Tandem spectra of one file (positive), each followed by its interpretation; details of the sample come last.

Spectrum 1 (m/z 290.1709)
major, over 10% | 70.0658 [C4H8N+]	112.0760 [C6H10NO+]	116.0709 [C5H10NO2+]	203.1027 [C8H15N2O4+ (loss of C4H9NO)]	86.0970 [C5H12N+]	159.0765 [C6H11N2O3+]	132.1020 [C6H14NO2+]	131.0817 [C5H11N2O2+]	114.0553 [C5H8NO2+]	219.1339 [C9H19N2O4+ (loss of C3H5NO)]
ID: Tentative composition C12H24N3O5+. Retention 5.5 min.

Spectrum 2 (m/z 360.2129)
major, over 10% | 86.0970 [C5H12N+]	185.1650 [C10H21N2O+]	72.0815 [C4H10N+]	213.1599 [C11H21N2O2+]	148.0605 [C5H10NO4+]	247.1286 [C10H19N2O5+]
minor, up to 10% | 70.0658	84.0449	124.0758	130.0505
ID: Tentatively Ile-Val-Glu, CCC(C)C(N)C(=O)NC(C(=O)NC(CCC(=O)O)C(=O)O)C(C)C or a related isomer (C16H29N3O6, [M+H]+). Likely class: Polypeptides. Retention 5.5 min.
Chance of each structure for C16H29N3O6 [M+H]+: 0.29 Ile-Val-Glu, CCC(C)C(N)C(=O)NC(C(=O)NC(CCC(=O)O)C(=O)O)C(C)C; 0.06 Leu-Val-Glu, CC(C)CC(N)C(=O)NC(C(=O)NC(CCC(=O)O)C(=O)O)C(C)C; 0.04 Val-Ile-Glu, CCC(C)C(NC(=O)C(N)C(C)C)C(=O)NC(CCC(=O)O)C(=O)O; 0.61 not listed

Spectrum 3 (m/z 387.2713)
major, over 10% | 387.2715 [precursor]	70.0659 [C4H8N+]	211.1553 [C10H19N4O+]	112.0873 [C5H10N3+]	274.1877 [C11H24N5O3+]	169.1336 [C9H17N2O+]	143.0815 [C6H11N2O2+]
minor, up to 10% | 72.0815 [C4H10N+]	257.1606 [C11H21N4O3+]	157.1084 [C6H13N4O+]
ID: Tentatively Arg-Val-Ile, CCC(C)C(NC(=O)C(NC(=O)C(N)CCCN=C(N)N)C(C)C)C(=O)O or a related isomer (C17H34N6O4, [M+H]+). Likely class: Polypeptides. Retention 5.5 min.
Chance of each structure for C17H34N6O4 [M+H]+: 0.17 Arg-Val-Ile, CCC(C)C(NC(=O)C(NC(=O)C(N)CCCN=C(N)N)C(C)C)C(=O)O; 0.05 Arg-Val-Leu, CC(C)CC(NC(=O)C(NC(=O)C(N)CCCN=C(N)N)C(C)C)C(=O)O; 0.78 not listed

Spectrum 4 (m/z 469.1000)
major, over 10% | 165.0635 [C6H10N2NaO2+]	266.0094	288.0771 [C11H16N2O5S+•]	166.0478 [C6H9NNaO3+]	191.0425	209.0529	244.0876	336.0987 [C13H19N3NaO4S+]	252.0716 [C8H14NO8+]	222.0201 [C8H9NNaO3S+]
ID: [M+Na]+ of C16H22N4O9S; probably Cephamycin C, COC1(NC(=O)CCCC(N)C(=O)O)C(=O)N2C(C(=O)O)=C(COC(N)=O)CSC21 or a near isomer. Retention 5.6 min.
Chance of each structure for C16H22N4O9S [M+Na]+: 0.43 Cephamycin C, COC1(NC(=O)CCCC(N)C(=O)O)C(=O)N2C(C(=O)O)=C(COC(N)=O)CSC21; 0.04 COC1C(=O)N2C(C(=O)O)=C(COC(N)=O)C(NC(=O)CCCC(N)C(=O)O)SC12; 0.53 not listed

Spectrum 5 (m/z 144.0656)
major, over 10% | 128.0707	100.0761 [C5H10NO+ (loss of CO2)]	118.0653	71.0498 [C4H7O+ (loss of C2H3NO2)]	100.0478	81.0341 [C5H5O+ (loss of CH5NO2)]	100.0397 [C4H6NO2+ (loss of C2H4O)]	82.0657 [C5H8N+ (loss of CH2O3)]	110.0603	83.0497 [C5H7O+ (loss of CH3NO2)]
ID: The ion is C6H10NO3+. Retention 5.6 min.

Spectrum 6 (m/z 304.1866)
major, over 10% | 159.1128 [C7H15N2O2+]	72.0815 [C4H10N+]	187.1078 [C8H15N2O3+]	114.0916 [C6H12NO+]	87.0559 [C3H7N2O+]
minor, up to 10% | 86.0971 [C5H12N+]	118.0870 [C5H12NO2+]	84.0448	130.0502
ID: Tentatively Ser-Val-Val, CC(C)C(NC(=O)C(NC(=O)C(N)CO)C(C)C)C(=O)O or a related isomer (C13H25N3O5, [M+H]+). Retention 5.6 min.
Chance of each structure for C13H25N3O5 [M+H]+: 0.65 Ser-Val-Val, CC(C)C(NC(=O)C(NC(=O)C(N)CO)C(C)C)C(=O)O; 0.35 not listed

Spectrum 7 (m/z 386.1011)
major, over 10% | 143.0815 [C6H11N2O2+]	97.0764 [C5H9N2+]	197.0379 [C8H9N2O2S+]	264.0798 [C12H14N3O2S+]	310.0854 [C13H16N3O4S+ (loss of C2H4O3)]
minor, up to 10% | 70.0658 [C4H8N+]	151.0324 [C7H7N2S+]	185.0920 [C8H13N2O3+]	266.0950	244.0270 [C9H10NO5S+]
ID: Likely formula C15H19N3O7S ([M+H]+, ion C15H20N3O7S+). Retention 5.6 min.

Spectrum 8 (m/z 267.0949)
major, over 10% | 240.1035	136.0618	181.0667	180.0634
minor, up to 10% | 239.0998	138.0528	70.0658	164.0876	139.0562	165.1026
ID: The ion is C10H16N2NaO5+. This ion alone may not settle the call. Some main peaks are unassigned, so the spectrum may be mixed. Retention 5.6 min.

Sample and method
Organism: Streptomyces clavuligerus
Strain: ATCC 27064
Data set: Streptomyces clavuligerus Lab
